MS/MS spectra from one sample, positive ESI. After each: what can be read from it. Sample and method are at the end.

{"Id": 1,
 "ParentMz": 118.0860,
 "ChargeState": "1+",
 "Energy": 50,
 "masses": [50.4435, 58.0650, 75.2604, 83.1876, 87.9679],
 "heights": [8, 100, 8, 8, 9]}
Composition C5H12NO2+; not identified further. This scan alone may not settle the call. Elutes at 134 s.

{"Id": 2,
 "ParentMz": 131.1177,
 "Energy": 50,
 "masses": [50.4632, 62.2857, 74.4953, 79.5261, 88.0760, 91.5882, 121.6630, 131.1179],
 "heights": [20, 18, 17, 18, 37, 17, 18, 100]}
Composition C6H15N2O+; not identified further. This scan alone may not settle the call. Elutes at 135 s.

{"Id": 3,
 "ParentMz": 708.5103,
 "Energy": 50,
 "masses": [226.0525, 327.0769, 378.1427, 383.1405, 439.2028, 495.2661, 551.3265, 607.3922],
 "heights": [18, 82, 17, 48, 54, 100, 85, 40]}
Formula candidates: C44H71NO4P+ (score 0.43, explains 85%). Elutes at 140 s.

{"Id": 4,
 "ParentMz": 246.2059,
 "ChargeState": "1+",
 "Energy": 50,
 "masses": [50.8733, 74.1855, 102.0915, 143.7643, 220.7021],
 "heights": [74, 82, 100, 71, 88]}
Tentative composition C13H28NO3+. This scan alone may not settle the call. Much of the strong signal is not assigned to this ion. Elutes at 149 s.

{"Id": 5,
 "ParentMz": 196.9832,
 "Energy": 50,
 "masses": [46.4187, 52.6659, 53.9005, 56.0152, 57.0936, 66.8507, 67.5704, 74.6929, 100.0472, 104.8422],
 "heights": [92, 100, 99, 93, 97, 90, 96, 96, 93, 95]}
Tentative composition C5H3KN4NaO+. This ion alone may not settle the call. Much of the strong signal is not assigned to this ion. Elutes at 152 s.

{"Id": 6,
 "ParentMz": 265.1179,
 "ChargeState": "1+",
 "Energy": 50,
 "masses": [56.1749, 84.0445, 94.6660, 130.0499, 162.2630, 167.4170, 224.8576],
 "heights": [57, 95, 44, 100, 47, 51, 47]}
Fragment formulas: 130.0499 C5H8NO3+, 84.0445 C4H6NO+. Tentatively Phenylacetylglutamine, NC(=O)CCC(NC(=O)Cc1ccccc1)C(=O)O or a related isomer (C13H16N2O4, [M+H]+). Much of the strong signal is not assigned to this ion. Elutes at 153 s.

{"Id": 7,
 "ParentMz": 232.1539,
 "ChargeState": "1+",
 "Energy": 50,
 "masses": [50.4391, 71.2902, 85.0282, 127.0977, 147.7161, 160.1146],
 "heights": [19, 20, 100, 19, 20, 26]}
Composition C11H22NO4+; not identified further. Elutes at 161 s.

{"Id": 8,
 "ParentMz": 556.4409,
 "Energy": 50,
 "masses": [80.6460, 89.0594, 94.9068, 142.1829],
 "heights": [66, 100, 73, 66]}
Tentative composition C28H62NO9+. Much of the strong signal is not assigned to this ion. Elutes at 162 s.

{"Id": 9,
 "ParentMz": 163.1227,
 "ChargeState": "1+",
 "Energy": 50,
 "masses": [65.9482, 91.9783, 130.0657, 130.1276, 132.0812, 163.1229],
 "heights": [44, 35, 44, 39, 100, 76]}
Tentatively Metanicotine, CNCCC=Cc1cccnc1 (C10H14N2, [M+H]+). Elutes at 169 s.

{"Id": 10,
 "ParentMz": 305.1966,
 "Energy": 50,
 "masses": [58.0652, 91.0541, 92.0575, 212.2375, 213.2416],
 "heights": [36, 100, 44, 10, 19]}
Assigned ions: 91.0541 C7H7+, 58.0652 C3H8N+. Tentative composition C16H25N4O2+. The spectrum may be mixed. Elutes at 177 s.

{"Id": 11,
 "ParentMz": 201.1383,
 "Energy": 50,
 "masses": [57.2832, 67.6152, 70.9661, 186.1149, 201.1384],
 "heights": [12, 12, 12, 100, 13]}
Ion C13H17N2+, likely [M+H]+ of C13H16N2; structure open. This scan alone may not settle the call. Elutes at 177 s.

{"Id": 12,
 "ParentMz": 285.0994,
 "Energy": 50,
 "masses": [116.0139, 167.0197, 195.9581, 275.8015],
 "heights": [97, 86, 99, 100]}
Composition C14H18KN2O2+; not identified further. This ion alone may not settle the call. Much of the strong signal is not assigned to this ion. Elutes at 178 s.

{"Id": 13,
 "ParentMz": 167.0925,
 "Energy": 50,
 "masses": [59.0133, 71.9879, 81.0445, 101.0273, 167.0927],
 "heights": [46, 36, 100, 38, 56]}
Tentative composition C7H11N4O+. The spectrum may be mixed. Elutes at 180 s.

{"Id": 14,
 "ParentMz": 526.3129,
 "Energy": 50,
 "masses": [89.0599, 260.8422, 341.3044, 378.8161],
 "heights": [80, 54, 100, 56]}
Main product ions: 341.3044 C21H41O3+, 89.0599 C4H9O2+. Tentative composition C24H49NO9P+. Class: Glycerophospholipids. The spectrum may be mixed. Elutes at 181 s.

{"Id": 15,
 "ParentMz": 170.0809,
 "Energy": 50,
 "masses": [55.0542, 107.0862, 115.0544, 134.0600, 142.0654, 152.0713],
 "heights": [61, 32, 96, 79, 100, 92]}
Fragment formulas: 152.0713 C8H10NO2+, 134.0600 C8H8NO+, 55.0542 C4H7+. Ion C8H12NO3+, likely [M+H]+ of C8H11NO3; structure open. The spectrum may be mixed. Elutes at 182 s.
Ranked candidates for C8H11NO3 [M+H]+: pyridoxine, Cc1ncc(CO)c(CO)c1O: 43% | Norepinephrine, NCC(O)c1ccc(O)c(O)c1: 6% | 2,5-bis(hydroxymethyl)-4-methylpyridin-3-ol, Cc1c(CO)cnc(CO)c1O: 4% | other: 47%

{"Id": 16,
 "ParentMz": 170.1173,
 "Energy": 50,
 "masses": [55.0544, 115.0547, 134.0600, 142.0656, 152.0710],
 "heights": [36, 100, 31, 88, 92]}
Tentative composition C9H16NO2+. This scan alone may not settle the call. The spectrum may be mixed. Elutes at 185 s.

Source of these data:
Organism or sample type: Homo sapiens (uninfected)
Instrument: Thermo Orbitrap Exploris 240
Sample: dose: 41 µM; material: red blood cells; time: 8 h; health: uninfected; chromatography: HILIC; Atlantis Premier BEH Z-HILIC (100 x 2.1mm, 1.7um)
Study: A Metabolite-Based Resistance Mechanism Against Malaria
